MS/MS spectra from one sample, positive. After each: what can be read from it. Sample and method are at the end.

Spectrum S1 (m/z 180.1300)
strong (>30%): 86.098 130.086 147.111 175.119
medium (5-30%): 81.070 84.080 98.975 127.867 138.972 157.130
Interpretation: Not annotated. It comes off at 0.7 min.

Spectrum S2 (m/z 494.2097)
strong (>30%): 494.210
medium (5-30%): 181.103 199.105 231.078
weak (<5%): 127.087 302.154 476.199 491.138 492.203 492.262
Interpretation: Neutral losses: H2O to 476.199. By mass alone: 127.087 C6H11N2O+. It comes off at 1.5 min.

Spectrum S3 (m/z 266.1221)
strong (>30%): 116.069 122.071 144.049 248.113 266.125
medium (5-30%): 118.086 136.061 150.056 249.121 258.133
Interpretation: Neutral losses: H2O to 248.113. By mass alone: 118.086 C5H12NO2+. It comes off at 0.3 min.

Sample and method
Species: Mus musculus
Instrument: maXis
Treatment: normal chow diet
Method: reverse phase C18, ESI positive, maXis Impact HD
Extract: ethanol-water (9:1)
Antibiotics: none
Strain: C57Bl/6
Time: 6 months
Health: NASH, lean
Genotype: wild type
Material: feces
Project: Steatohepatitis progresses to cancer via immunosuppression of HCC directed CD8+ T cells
